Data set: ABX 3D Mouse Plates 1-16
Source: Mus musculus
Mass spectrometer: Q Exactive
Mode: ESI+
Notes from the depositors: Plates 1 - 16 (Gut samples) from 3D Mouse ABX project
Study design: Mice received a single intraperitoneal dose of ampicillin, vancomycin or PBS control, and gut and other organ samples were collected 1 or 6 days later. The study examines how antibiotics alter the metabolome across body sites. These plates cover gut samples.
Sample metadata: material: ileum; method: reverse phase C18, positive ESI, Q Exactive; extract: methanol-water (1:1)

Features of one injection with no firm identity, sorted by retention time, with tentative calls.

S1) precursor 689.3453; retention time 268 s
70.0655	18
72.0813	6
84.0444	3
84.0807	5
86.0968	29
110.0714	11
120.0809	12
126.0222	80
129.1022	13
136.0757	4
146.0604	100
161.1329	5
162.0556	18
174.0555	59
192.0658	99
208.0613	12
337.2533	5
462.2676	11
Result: Low-mass fragments fit 129.1022 C6H13N2O+, 120.0809 C8H10N+, 110.0714 C5H8N3+, 86.0968 C5H12N+, 84.0807 C5H10N+, 72.0813 C4H10N+, 70.0655 C4H8N+.

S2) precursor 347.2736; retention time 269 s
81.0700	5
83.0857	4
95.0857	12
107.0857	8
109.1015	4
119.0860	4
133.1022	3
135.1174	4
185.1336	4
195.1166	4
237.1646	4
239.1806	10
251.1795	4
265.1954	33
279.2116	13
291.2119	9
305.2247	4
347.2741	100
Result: Ion formula probably C26H35+. This scan alone may not settle the call.
Peaks: 81.0700: C6H9+ | 83.0857: C6H11+ | 95.0857: C7H11+ | 107.0857: C8H11+ | 109.1015: C8H13+ | 119.0860: C9H11+ | 133.1022: C10H13+ | 135.1174: C10H15+ | 185.1336: C14H17+ (C12H18 lost) | 195.1166: C15H15+ (C11H20 lost) | 237.1646: C18H21+ (C8H14 lost) | 239.1806: C18H23+ (C8H12 lost) | 251.1795: C19H23+ (C7H12 lost) | 265.1954: C20H25+ (C6H10 lost) | 279.2116: C21H27+ (C5H8 lost) | 291.2119: C22H27+ (C4H8 lost) | 347.2741: C26H35+ precursor

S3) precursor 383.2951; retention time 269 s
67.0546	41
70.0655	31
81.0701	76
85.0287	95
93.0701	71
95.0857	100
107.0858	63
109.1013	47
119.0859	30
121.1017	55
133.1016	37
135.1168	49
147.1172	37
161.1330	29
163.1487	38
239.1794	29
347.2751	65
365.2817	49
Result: Neutral losses: 2 H2O to 347.2751. Low-mass fragments fit 163.1487 C12H19+, 161.1330 C12H17+, 147.1172 C11H15+, 135.1168 C10H15+, 133.1016 C10H13+, 121.1017 C9H13+, 119.0859 C9H11+, 109.1013 C8H13+, 107.0858 C8H11+, 95.0857 C7H11+, 93.0701 C7H9+, 85.0287 C4H5O2+, 81.0701 C6H9+, 70.0655 C4H8N+, 67.0546 C5H7+.

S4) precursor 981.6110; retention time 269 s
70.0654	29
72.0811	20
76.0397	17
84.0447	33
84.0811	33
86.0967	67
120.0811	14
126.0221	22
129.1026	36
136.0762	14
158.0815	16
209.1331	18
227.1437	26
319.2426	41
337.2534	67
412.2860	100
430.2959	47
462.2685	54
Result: Low-mass fragments fit 158.0815 C7H12NO3+, 136.0762 C8H10NO+, 129.1026 C6H13N2O+, 120.0811 C8H10N+, 86.0967 C5H12N+, 84.0811 C5H10N+, 84.0447 C4H6NO+, 76.0397 C2H6NO2+, 72.0811 C4H10N+, 70.0654 C4H8N+.

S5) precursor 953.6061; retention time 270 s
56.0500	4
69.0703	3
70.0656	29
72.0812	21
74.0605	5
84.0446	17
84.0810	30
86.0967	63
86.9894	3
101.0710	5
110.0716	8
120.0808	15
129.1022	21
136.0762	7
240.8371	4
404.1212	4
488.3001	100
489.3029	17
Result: Likely glycocholic acid, CC(CCC(=O)NCC(=O)O)C1CCC2C3C(O)CC4CC(O)CCC4(C)C3CC(O)C12C or a close isomer (C26H43NO6, [2M+Na]+). Class: Steroids and steroid derivatives. Another ion of the same compound would help confirm this.
Peaks: 70.0656: C4H8N+ | 72.0812: C4H10N+ | 74.0605: C3H8NO+ | 84.0446: C4H6NO+ | 84.0810: C5H10N+ | 86.0967: C5H12N+ | 101.0710: C4H9N2O+ | 120.0808: C8H10N+ | 129.1022: C6H13N2O+ | 136.0762: C8H10NO+

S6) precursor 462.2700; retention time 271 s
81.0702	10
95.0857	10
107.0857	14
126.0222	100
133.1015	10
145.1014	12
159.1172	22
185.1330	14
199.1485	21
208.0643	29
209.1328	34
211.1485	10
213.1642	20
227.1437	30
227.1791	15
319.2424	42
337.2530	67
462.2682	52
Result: Ion formula probably C26H40NO4S+.
Peaks: 81.0702: C6H9+ | 95.0857: C7H11+ | 107.0857: C8H11+ | 126.0222: C2H8NO3S+ | 133.1015: C10H13+ | 145.1014: C11H13+ | 159.1172: C12H15+ | 185.1330: C14H17+ | 199.1485: C15H19+ | 208.0643: C7H14NO4S+ | 209.1328: C16H17+ | 211.1485: C16H19+ | 213.1642: C16H21+ | 227.1437: C16H19O+ | 227.1791: C17H23+ | 319.2424: C24H31+ (C2H9NO4S lost) | 337.2530: C24H33O+ (C2H7NO3S lost) | 462.2682: C26H40NO4S+ precursor

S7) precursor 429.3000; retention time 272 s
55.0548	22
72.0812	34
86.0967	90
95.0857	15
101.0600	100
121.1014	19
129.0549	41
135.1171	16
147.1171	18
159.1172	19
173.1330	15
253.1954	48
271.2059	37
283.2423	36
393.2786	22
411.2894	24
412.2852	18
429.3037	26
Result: Neutral losses: H2O to 411.2894, 2 H2O to 393.2786, C6H10O4 to 283.2423. Low-mass fragments fit 173.1330 C13H17+, 159.1172 C12H15+, 147.1171 C11H15+, 135.1171 C10H15+, 129.0549 C6H9O3+, 121.1014 C9H13+, 101.0600 C5H9O2+, 95.0857 C7H11+, 86.0967 C5H12N+, 72.0812 C4H10N+, 55.0548 C4H7+.

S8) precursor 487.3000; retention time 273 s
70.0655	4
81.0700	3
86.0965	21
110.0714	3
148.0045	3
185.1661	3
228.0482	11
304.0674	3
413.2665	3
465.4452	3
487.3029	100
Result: Low-mass fragments fit 110.0714 C5H8N3+, 86.0965 C5H12N+, 81.0700 C6H9+, 70.0655 C4H8N+.
